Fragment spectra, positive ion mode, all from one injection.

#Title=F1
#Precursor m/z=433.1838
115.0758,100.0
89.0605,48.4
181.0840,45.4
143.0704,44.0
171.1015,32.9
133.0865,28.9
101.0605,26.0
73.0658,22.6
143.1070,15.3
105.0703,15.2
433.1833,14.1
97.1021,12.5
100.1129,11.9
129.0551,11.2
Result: Tentative composition C21H30NaO8+. (p = 0.54). Eluted at 11.8 min.
Peak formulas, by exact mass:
  m/z 433.1833 C21H30NaO8+ (precursor)
  m/z 181.0840 C8H14NaO3+
  m/z 171.1015 C9H15O3+
  m/z 143.1070 C8H15O2+
  m/z 133.0865 C6H13O3+
  m/z 129.0551 C6H9O3+
  m/z 115.0758 C6H11O2+
  m/z 105.0703 C8H9+
  m/z 101.0605 C5H9O2+
  m/z 97.1021 C7H13+
  m/z 89.0605 C4H9O2+
  m/z 73.0658 C4H9O+

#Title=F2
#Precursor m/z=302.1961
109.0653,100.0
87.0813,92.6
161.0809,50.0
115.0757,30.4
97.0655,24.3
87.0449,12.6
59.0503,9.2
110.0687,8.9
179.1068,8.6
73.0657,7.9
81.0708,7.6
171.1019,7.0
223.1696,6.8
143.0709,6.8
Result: Ion C15H28NO5+, likely [M+NH4]+ of C15H24O5; structure open. (p = 0.85). Eluted at 11.8 min.
Peak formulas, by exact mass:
  m/z 223.1696 C14H23O2+
  m/z 171.1019 C9H15O3+
  m/z 161.0809 C7H13O4+
  m/z 115.0757 C6H11O2+
  m/z 109.0653 C7H9O+
  m/z 97.0655 C6H9O+
  m/z 87.0813 C5H11O+
  m/z 87.0449 C4H7O2+
  m/z 81.0708 C6H9+
  m/z 73.0657 C4H9O+
  m/z 59.0503 C3H7O+

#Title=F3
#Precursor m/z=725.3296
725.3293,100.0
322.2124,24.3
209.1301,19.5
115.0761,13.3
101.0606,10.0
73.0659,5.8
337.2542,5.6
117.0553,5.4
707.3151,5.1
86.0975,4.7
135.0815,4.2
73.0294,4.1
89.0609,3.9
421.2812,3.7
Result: Fragments with one fitting formula: 135.0815 C9H11O+, 117.0553 C5H9O3+, 101.0606 C5H9O2+, 89.0609 C4H9O2+, 86.0975 C5H12N+, 73.0659 C4H9O+, 73.0294 C3H5O2+. Commonly read as 89.0609 (polyethylene glycol unit), 86.0975 (leucine or isoleucine immonium), though other structures fit. Formula: undetermined. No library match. Eluted at 11.8 min.

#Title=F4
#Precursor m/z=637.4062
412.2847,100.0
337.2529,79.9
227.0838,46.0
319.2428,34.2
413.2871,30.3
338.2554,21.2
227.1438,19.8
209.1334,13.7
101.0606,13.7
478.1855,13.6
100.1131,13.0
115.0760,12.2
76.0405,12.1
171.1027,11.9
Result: Tentative composition C34H57N2O9+. (p = 0.72). Eluted at 11.9 min.
Peak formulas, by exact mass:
  m/z 412.2847 C26H38NO3+
  m/z 337.2529 C24H33O+
  m/z 319.2428 C24H31+
  m/z 227.1438 C16H19O+
  m/z 227.0838 C13H11N2O2+
  m/z 209.1334 C16H17+
  m/z 171.1027 C9H15O3+
  m/z 115.0760 C6H11O2+
  m/z 101.0606 C5H9O2+
  m/z 100.1131 C6H14N+
  m/z 76.0405 C2H6NO2+

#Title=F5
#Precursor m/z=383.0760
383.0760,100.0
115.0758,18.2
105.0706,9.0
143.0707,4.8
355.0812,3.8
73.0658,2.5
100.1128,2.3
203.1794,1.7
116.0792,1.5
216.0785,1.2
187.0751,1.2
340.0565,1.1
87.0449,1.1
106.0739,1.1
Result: Losses from the precursor: CO to 355.0812. Fragments with one fitting formula: 105.0706 C8H9+, 100.1128 C6H14N+, 87.0449 C4H7O2+, 73.0658 C4H9O+. Formula: undetermined. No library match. Eluted at 11.8 min.

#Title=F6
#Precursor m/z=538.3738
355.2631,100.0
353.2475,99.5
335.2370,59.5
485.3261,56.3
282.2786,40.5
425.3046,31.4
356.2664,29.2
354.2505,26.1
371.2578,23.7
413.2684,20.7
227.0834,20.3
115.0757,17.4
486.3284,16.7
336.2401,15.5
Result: The ion is C30H52NO7+. Another ion of the same compound would help confirm this. Some main peaks are unassigned, so the spectrum may be mixed. Eluted at 11.8 min.

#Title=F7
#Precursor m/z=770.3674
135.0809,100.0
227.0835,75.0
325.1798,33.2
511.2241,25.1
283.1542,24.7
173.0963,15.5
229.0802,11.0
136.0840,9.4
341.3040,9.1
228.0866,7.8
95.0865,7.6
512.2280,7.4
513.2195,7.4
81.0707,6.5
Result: Fragments with one fitting formula: 95.0865 C7H11+, 81.0707 C6H9+. Formula: undetermined. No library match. Eluted at 11.9 min.

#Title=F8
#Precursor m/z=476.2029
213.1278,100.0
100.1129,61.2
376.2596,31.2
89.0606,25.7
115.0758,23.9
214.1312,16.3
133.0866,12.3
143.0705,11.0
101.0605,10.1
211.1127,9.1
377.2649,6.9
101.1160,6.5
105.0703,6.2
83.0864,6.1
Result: Fragments with one fitting formula: 105.0703 C8H9+, 101.0605 C5H9O2+, 100.1129 C6H14N+, 89.0606 C4H9O2+, 83.0864 C6H11+. Commonly read as 89.0606 (polyethylene glycol unit), though other structures fit. Formula: undetermined. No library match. Eluted at 11.7 min.

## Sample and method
Organism or sample type: Fusarium fujikuroi
MS platform: Q Exactive
Treatment: conditioned medium of R. solanacearum ΔrmyA mutant (no ralsolamycin)
Material: culture extract
Medium: high-nitrogen ICI medium (60 mM NH4NO3)
Dataset: Fusarium
